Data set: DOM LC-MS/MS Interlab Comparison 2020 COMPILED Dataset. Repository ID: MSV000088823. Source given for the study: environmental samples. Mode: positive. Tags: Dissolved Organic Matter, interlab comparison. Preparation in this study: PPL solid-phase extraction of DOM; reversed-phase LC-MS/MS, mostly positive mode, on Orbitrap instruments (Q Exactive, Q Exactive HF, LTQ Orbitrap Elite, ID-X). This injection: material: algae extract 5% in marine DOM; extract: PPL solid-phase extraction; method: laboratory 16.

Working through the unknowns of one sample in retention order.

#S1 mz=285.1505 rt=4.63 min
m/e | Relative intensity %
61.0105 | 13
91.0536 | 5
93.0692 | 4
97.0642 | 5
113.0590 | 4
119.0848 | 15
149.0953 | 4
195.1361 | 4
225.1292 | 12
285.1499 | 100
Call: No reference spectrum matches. No formula scored well. Mass differences fit C2H4O2 to 225.1292. Fragments with one fitting formula: 119.0848 C9H11+, 93.0692 C7H9+, 91.0536 C7H7+. Commonly read as 91.0536 (benzyl or tropylium), though other structures fit.

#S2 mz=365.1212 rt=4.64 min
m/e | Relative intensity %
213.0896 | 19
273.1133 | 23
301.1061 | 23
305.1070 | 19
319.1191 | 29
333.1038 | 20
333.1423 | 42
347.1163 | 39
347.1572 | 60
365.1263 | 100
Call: Reads as calcium adduct ion (CaC16H25N2O3S+).

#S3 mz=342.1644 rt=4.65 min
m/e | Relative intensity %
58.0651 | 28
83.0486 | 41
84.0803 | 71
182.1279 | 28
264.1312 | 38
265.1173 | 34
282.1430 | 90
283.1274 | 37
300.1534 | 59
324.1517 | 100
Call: Fragments: 282.1430 C13H20N3O4+, 84.0803 C5H10N+. C15H24N3O6+; most likely C15H23N3O6 as [M+H]+. No structure assigned. Class: Carboxylic acids and derivatives.

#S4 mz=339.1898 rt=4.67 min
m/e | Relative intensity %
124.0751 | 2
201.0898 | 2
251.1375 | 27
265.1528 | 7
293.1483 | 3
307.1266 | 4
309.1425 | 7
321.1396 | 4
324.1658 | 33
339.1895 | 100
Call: Ion formula probably C17H27N2O5+. This scan alone may not settle the call.

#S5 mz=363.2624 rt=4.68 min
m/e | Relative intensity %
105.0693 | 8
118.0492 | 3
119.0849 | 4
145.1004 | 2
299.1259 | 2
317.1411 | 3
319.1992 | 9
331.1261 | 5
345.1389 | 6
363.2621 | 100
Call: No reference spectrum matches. No formula scored well. Fragments with one fitting formula: 119.0849 C9H11+, 118.0492 C4H8NO3+, 105.0693 C8H9+.

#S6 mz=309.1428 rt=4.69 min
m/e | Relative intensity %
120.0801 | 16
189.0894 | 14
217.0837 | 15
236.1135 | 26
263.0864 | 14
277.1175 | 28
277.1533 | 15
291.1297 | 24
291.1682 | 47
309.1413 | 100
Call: C15H21N2O5+; most likely C15H20N2O5 as [M+H]+. No structure assigned.
Possible structures for C15H20N2O5 [M+H]+ (probability): COC(=O)C(Cc1ccccc1)NC(=O)CCC(N)C(=O)O (in silico): 16%; other: 84%

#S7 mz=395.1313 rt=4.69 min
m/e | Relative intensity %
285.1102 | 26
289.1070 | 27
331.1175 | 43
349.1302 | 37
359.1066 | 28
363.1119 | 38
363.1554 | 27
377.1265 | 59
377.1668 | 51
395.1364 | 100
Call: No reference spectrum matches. No formula scored well.

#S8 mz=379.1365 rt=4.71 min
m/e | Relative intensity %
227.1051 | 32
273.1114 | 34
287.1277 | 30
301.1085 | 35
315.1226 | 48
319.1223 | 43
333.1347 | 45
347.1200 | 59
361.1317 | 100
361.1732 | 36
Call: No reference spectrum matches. No formula scored well.

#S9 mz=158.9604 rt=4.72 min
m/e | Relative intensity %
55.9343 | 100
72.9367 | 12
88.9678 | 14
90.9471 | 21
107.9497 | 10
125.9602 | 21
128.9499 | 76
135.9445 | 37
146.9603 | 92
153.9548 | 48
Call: Likely inorganic or metal-containing ion.

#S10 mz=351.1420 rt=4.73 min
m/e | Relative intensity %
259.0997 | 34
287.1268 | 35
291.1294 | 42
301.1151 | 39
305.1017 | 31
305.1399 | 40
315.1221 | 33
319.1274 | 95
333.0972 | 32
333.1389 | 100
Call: Reads as calcium adduct ion (CaC18H28O2Cl+).

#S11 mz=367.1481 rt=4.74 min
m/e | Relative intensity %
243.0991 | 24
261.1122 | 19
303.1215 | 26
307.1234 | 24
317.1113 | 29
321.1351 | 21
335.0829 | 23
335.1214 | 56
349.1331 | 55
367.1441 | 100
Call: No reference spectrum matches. No formula scored well. Mass differences fit CH4O to 335.1214.

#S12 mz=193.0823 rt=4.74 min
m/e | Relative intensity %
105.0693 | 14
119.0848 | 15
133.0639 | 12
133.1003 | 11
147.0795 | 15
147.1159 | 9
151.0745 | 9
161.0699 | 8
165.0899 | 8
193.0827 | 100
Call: Peaks explained: 151.0745 C9H11O2+, 133.0639 C9H9O+, 119.0848 C9H11+, 105.0693 C8H9+. C9H14NaO3+; most likely C9H14O3 as [M+Na]+. No structure assigned.

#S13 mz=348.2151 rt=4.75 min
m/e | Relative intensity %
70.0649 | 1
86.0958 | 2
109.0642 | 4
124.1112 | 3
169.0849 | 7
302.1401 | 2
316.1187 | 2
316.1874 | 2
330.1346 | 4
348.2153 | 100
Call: The ion is C20H30NO4+. This scan alone may not settle the call.

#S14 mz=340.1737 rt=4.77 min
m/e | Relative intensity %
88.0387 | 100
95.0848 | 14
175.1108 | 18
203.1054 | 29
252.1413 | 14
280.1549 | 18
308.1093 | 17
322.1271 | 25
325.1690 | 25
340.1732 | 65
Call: Main product ions: 280.1549 C15H22NO4+, 203.1054 C13H15O2+, 175.1108 C12H15O+, 95.0848 C7H11+, 88.0387 C3H6NO2+. C17H26NO6+; most likely C17H25NO6 as [M+H]+. No structure assigned.

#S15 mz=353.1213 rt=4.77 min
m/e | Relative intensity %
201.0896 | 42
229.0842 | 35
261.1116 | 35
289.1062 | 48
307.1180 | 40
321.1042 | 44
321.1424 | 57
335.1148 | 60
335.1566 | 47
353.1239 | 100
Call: Reads as calcium adduct ion (CaC15H25N2O3S+).

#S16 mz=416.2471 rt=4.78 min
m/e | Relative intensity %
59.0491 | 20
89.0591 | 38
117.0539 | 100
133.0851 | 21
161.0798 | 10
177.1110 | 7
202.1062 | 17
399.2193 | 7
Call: Fragment formulas: 202.1062 C9H16NO4+, 161.0798 C7H13O4+, 133.0851 C6H13O3+, 117.0539 C5H9O3+, 89.0591 C4H9O2+, 59.0491 C3H7O+. Tentatively COC(=O)COCCOCCOCCOCCOCCOCCOCCO (C17H34O10, [M+NH4]+). Class: Carboxylic acids and derivatives.
Possible structures for C17H34O10 [M+NH4]+ (probability): COC(=O)COCCOCCOCCOCCOCCOCCOCCO: 69%; O=C(O)CCOCCOCCOCCOCCOCCOCCOCCO: 4%; other: 27%

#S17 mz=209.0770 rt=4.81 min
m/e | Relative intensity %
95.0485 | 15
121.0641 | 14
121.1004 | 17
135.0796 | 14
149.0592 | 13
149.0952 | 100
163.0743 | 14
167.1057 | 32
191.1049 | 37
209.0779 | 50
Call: Assigned ions: 135.0796 C9H11O+, 121.0641 C8H9O+, 95.0485 C6H7O+. Ion formula probably C9H14NaO4+.

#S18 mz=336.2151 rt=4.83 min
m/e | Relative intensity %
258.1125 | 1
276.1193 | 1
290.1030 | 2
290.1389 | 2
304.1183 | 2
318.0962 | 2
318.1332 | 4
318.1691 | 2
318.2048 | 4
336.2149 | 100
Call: Ion formula probably C19H30NO4+.

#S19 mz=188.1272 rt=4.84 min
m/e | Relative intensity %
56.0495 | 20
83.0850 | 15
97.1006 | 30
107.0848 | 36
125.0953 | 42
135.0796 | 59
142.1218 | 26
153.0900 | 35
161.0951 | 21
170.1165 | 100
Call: Tentatively 9-amino-9-oxononanoic acid, NC(=O)CCCCCCCC(=O)O (C9H17NO3, [M+H]+). Class: Fatty Acyls.
Possible structures for C9H17NO3 [M+H]+ (probability): 9-amino-9-oxononanoic acid, NC(=O)CCCCCCCC(=O)O: 51%; 8-amino-7-oxononanoic acid, CC(N)C(=O)CCCCCC(=O)O: 7%; 8-amino-2-methyl-8-oxooctanoic acid, CC(CCCCCC(N)=O)C(=O)O: 5%; other: 37%

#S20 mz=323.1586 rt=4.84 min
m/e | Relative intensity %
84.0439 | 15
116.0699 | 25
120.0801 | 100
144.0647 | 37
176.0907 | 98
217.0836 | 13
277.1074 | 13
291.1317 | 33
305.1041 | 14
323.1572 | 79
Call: [M+H]+ of C16H22N2O5; probably COC(=O)CCC(NC(=O)C(N)Cc1ccccc1)C(=O)OC or a near isomer.
Possible structures for C16H22N2O5 [M+H]+ (probability): COC(=O)CCC(NC(=O)C(N)Cc1ccccc1)C(=O)OC: 71%; other: 29%

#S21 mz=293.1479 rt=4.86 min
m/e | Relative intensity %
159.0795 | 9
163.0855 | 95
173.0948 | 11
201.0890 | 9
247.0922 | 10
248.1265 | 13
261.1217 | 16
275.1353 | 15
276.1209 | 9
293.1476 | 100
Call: C15H21N2O4+; most likely C15H20N2O4 as [M+H]+. No structure assigned.

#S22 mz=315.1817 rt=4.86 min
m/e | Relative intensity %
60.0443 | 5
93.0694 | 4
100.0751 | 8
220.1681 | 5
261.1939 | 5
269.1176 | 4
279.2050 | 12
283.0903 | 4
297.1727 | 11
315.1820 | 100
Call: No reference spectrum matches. No formula scored well. Mass differences fit HCl to 279.2050. Fragments with one fitting formula: 93.0694 C7H9+, 60.0443 C2H6NO+.

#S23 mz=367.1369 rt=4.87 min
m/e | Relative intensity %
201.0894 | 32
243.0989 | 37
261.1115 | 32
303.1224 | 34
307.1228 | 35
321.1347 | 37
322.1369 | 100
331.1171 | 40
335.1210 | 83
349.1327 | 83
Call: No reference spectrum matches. No formula scored well. Mass differences fit 2 H2O to 331.1171.

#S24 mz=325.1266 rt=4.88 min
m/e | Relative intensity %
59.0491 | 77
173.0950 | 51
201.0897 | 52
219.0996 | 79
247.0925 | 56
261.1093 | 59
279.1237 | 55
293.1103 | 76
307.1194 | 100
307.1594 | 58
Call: Fragment formulas: 279.1237 C15H19O5+, 219.0996 C13H15O3+, 59.0491 C3H7O+. C16H21O7+; most likely C16H20O7 as [M+H]+. No structure assigned.

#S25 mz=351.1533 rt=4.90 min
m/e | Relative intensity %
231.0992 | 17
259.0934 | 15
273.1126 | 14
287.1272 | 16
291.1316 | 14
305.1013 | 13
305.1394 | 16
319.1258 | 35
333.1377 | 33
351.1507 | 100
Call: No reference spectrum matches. No formula scored well. Mass differences fit CH4O to 319.1258, C2H4O2 to 291.1316.

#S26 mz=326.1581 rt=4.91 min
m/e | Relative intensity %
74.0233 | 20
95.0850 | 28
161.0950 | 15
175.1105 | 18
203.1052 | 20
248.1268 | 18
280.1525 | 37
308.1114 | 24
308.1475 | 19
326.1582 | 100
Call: Main product ions: 308.1475 C16H22NO5+, 280.1525 C15H22NO4+, 203.1052 C13H15O2+, 175.1105 C12H15O+, 95.0850 C7H11+, 74.0233 C2H4NO2+. C16H24NO6+; most likely C16H23NO6 as [M+H]+. No structure assigned. Class: Carboxylic acids and derivatives.

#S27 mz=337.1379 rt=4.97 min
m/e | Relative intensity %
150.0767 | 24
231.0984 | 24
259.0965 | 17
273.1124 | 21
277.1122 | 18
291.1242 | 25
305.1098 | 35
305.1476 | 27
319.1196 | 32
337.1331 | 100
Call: Ion formula probably C16H21N2O6+. This spectrum alone may not be enough to confirm it.

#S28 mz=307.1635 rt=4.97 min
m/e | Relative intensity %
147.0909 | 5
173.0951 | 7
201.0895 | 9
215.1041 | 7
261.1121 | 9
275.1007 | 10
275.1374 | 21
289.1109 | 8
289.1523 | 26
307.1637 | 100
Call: Ion formula probably C16H23N2O4+.

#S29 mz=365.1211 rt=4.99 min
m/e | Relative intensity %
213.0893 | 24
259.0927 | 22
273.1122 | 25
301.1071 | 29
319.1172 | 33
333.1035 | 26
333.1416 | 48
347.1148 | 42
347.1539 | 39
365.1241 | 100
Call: Main product ions: 319.1172 C17H19O6+, 301.1071 C17H17O5+. Ion formula probably C18H21O8+.

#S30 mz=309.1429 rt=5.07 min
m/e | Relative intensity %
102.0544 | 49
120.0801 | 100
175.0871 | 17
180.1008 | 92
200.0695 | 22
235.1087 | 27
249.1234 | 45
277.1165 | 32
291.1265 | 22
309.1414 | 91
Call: Peaks explained: 180.1008 C10H14NO2+, 120.0801 C8H10N+. Tentatively COC(=O)CC(N)C(=O)NC(Cc1ccccc1)C(=O)OC or a related isomer (C15H20N2O5, [M+H]+). Class: Carboxylic acids and derivatives.
Possible structures for C15H20N2O5 [M+H]+ (probability): COC(=O)CC(N)C(=O)NC(Cc1ccccc1)C(=O)OC: 49%; other: 51%
